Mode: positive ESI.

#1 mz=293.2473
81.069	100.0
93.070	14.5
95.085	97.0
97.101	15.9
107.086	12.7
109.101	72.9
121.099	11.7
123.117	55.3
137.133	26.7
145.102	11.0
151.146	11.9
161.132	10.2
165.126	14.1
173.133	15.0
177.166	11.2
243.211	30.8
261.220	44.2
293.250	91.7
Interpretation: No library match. No confident formula. Mass differences fit CH4O to 261.220. Low-mass fragments fit 161.132 C12H17+, 137.133 C10H17+, 123.117 C9H15+, 109.101 C8H13+, 107.086 C8H11+, 97.101 C7H13+, 95.085 C7H11+. RT = 9.1 min

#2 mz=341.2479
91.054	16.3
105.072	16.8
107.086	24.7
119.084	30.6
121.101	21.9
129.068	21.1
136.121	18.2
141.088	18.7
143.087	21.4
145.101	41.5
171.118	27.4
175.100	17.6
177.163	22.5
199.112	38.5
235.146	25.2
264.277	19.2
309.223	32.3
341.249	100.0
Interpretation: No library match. No confident formula. Low-mass fragments fit 145.101 C11H13+, 121.101 C9H13+, 91.054 C7H7+. Commonly read as 91.054 (benzyl or tropylium), though other structures fit. RT = 9.1 min

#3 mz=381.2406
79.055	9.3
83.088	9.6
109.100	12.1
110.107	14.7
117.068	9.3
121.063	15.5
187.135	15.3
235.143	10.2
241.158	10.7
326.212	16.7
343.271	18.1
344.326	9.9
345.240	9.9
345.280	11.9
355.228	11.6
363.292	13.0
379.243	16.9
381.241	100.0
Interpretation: Best ion formula, uncertain: C23H34NaO3+. This scan alone may not settle the call. RT = 9.2 min

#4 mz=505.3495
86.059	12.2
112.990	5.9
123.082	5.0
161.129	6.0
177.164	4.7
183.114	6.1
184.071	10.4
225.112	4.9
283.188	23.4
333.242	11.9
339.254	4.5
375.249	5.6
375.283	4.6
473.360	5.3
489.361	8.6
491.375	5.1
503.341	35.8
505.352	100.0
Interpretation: Best ion formula, uncertain: C28H50NaO6+. This scan alone may not settle the call. RT = 9.2 min

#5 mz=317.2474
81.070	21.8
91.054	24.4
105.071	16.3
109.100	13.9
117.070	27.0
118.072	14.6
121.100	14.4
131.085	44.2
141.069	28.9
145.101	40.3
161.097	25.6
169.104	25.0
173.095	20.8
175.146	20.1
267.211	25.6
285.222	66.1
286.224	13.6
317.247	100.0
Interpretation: Ion C21H33O2+, likely [M+H]+ of C21H32O2; structure open. Class: Fatty Acyls. Estimated probability 0.73. RT = 9.2 min.
Assigned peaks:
81.070 C6H9+
91.054 C7H7+
105.071 C8H9+
109.100 C8H13+
117.070 C9H9+
121.100 C9H13+
131.085 C10H11+
141.069 C11H9+
145.101 C11H13+
161.097 C11H13O+
173.095 C12H13O+
267.211 C20H27+ loss of CH6O2
317.247 C21H33O2+ precursor

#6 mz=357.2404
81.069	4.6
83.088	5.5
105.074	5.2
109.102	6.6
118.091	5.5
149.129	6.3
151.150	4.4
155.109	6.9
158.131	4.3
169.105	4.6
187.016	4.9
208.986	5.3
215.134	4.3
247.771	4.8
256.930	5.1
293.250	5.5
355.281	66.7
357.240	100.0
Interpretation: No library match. No confident formula. Low-mass fragments fit 149.129 C6H17N2O2+. RT = 9.2 min

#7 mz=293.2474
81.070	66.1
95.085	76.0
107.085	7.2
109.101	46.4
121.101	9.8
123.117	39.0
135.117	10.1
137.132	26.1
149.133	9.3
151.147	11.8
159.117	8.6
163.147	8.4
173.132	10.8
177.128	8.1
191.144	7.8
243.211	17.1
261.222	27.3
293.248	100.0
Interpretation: Tentatively the lipid FA 18:3 methyl ester (C19H32O2, [M+H]+). Estimated probability 0.53. RT = 9.2 min.
Assigned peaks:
81.070 C6H9+
95.085 C7H11+
107.085 C8H11+
109.101 C8H13+
121.101 C9H13+
123.117 C9H15+
135.117 C10H15+
137.132 C10H17+
149.133 C11H17+
151.147 C11H19+
159.117 C12H15+
163.147 C12H19+
177.128 C12H17O+
191.144 C13H19O+
243.211 C18H27+ loss of CH6O2
261.222 C18H29O+ loss of CH4O
293.248 C19H33O2+ precursor

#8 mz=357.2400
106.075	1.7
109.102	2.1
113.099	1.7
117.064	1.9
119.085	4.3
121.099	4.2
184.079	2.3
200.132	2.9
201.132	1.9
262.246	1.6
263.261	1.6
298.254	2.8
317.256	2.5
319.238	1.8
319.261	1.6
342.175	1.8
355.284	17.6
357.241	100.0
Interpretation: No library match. No confident formula. Low-mass fragments fit 119.085 C9H11+. RT = 9.2 min

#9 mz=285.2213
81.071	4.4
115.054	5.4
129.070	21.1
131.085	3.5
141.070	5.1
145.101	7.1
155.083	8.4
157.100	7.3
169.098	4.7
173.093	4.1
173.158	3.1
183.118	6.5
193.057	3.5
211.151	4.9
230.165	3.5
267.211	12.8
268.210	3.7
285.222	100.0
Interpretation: Ion formula C20H29O+; adduct and structure open. RT = 9.2 min

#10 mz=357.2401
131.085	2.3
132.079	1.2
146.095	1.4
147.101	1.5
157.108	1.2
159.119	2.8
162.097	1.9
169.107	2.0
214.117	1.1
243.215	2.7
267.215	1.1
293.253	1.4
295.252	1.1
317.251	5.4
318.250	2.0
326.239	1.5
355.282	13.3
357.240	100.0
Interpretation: Best ion formula, uncertain: C21H34NaO3+. This scan alone may not settle the call. RT = 9.2 min

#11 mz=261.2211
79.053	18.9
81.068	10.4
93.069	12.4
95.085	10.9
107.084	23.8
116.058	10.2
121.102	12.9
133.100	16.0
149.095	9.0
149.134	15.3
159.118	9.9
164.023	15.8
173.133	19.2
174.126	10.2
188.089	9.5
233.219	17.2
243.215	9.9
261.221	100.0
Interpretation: Ion formula C18H29O+; adduct and structure open. RT = 9.2 min

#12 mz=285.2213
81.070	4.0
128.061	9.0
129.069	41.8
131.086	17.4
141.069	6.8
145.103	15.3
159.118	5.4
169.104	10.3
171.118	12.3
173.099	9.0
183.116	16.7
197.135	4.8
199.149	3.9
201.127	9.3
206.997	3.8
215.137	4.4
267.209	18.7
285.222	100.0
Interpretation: Ion formula C20H29O+; adduct and structure open. This scan alone may not settle the call. Estimated probability 0.97. RT = 9.2 min.
Assigned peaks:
81.070 C6H9+
129.069 C10H9+
131.086 C10H11+
141.069 C11H9+
159.118 C12H15+
183.116 C14H15+
201.127 C14H17O+ loss of C6H12
285.222 C20H29O+ precursor

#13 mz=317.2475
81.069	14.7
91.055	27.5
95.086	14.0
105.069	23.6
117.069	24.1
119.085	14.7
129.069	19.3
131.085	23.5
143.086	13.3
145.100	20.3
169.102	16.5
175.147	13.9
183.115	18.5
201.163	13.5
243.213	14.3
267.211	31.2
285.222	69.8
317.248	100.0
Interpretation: Ion C21H33O2+, likely [M+H]+ of C21H32O2; structure open. Class: Fatty Acyls. Estimated probability 0.75. RT = 9.2 min.
Assigned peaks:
81.069 C6H9+
91.055 C7H7+
95.086 C7H11+
105.069 C8H9+
117.069 C9H9+
119.085 C9H11+
129.069 C10H9+
131.085 C10H11+
143.086 C11H11+
145.100 C11H13+
201.163 C15H21+
267.211 C20H27+ loss of CH6O2
285.222 C20H29O+ loss of CH4O
317.248 C21H33O2+ precursor

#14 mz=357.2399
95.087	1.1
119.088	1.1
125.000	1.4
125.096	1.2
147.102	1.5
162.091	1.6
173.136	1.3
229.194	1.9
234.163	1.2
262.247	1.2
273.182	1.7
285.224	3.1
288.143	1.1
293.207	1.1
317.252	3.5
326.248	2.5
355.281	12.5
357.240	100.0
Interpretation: Best ion formula, uncertain: C21H34NaO3+. This scan alone may not settle the call. RT = 9.2 min

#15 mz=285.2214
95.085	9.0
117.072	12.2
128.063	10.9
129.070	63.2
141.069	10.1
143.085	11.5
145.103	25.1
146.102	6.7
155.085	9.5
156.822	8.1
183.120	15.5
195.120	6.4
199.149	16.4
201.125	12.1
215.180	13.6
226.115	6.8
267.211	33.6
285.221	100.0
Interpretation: Ion formula C20H29O+; adduct and structure open. RT = 9.2 min

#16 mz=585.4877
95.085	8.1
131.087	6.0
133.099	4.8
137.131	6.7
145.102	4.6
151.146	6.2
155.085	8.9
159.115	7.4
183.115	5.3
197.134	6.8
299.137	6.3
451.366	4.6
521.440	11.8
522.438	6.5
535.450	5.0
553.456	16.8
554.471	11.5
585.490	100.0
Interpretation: Best ion formula, uncertain: C38H65O4+. RT = 9.2 min

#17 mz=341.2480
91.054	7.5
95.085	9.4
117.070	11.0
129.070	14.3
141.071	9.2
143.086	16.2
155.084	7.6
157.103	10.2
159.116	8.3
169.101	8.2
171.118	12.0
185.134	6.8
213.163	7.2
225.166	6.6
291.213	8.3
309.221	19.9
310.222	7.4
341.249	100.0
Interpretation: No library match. No confident formula. Mass differences fit CH4O to 309.221. Low-mass fragments fit 169.101 C13H13+, 129.070 C10H9+, 117.070 C9H9+, 91.054 C7H7+. Commonly read as 91.054 (benzyl or tropylium), though other structures fit. RT = 9.2 min

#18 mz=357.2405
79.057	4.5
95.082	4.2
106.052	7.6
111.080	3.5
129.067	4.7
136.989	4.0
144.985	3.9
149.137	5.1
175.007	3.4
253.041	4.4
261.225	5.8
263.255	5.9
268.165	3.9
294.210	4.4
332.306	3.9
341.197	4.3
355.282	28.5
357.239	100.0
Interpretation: Best ion formula, uncertain: C21H34NaO3+. This scan alone may not settle the call. RT = 9.2 min

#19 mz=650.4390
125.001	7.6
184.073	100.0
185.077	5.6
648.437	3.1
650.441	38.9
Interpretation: Tentatively the lipid PC 25:1;O (C33H64NO9P, [M+H]+). Estimated probability 0.54. RT = 9.3 min.
Assigned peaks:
125.001 C2H6O4P+
184.073 C5H15NO4P+
650.441 C33H65NO9P+ precursor

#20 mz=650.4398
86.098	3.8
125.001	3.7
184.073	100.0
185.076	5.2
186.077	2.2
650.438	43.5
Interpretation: Tentatively the lipid PC 25:1;O (C33H64NO9P, [M+H]+). Estimated probability 0.54. RT = 9.3 min.
Assigned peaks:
184.073 C5H15NO4P+
650.438 C33H65NO9P+ precursor

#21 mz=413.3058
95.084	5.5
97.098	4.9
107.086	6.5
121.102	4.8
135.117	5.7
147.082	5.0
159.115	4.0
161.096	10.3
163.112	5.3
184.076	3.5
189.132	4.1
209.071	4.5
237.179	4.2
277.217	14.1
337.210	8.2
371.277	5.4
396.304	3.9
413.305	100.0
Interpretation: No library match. No confident formula. Low-mass fragments fit 135.117 C10H15+, 107.086 C8H11+. RT = 9.3 min

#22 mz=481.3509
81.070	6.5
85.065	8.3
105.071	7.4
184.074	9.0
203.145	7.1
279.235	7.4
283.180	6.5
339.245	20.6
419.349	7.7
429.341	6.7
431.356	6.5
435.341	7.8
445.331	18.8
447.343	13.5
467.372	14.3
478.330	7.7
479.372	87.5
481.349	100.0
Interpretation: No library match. No confident formula. Low-mass fragments fit 85.065 C5H9O+, 81.070 C6H9+. RT = 9.3 min

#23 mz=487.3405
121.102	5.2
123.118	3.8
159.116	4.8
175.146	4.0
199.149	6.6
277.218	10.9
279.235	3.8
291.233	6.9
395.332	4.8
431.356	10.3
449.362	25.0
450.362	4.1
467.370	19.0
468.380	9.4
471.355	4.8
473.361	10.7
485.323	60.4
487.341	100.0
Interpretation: Best ion formula, uncertain: C30H47O5+. This scan alone may not settle the call. RT = 9.3 min

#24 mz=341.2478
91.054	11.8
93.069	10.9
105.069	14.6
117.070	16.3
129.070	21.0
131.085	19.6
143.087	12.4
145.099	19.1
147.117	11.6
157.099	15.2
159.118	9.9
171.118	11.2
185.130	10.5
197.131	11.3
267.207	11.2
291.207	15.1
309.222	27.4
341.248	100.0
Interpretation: Ion formula C23H33O2+; adduct and structure open. This scan alone may not settle the call. Estimated probability 0.96. RT = 9.3 min.
Assigned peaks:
91.054 C7H7+
93.069 C7H9+
105.069 C8H9+
117.070 C9H9+
129.070 C10H9+
131.085 C10H11+
147.117 C11H15+
309.222 C22H29O+ loss of CH4O
341.248 C23H33O2+ precursor

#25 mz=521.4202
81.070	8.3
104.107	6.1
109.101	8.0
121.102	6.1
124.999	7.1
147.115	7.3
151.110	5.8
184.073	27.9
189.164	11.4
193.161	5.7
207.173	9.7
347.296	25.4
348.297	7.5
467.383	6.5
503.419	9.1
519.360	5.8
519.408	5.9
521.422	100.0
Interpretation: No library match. No confident formula. Low-mass fragments fit 109.101 C8H13+, 104.107 C5H14NO+, 81.070 C6H9+. Commonly read as 104.107 (choline), though other structures fit. RT = 9.3 min

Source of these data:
Sample origin: Homo sapiens
MS platform: maXis 4G
Preparation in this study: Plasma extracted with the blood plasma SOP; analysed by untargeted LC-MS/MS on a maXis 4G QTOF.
Clinical group: healthy
Material: blood plasma
Title: Nobel twin study blood plasma
Keywords: blood, serum, twins, NAFLD, Cirrhosis
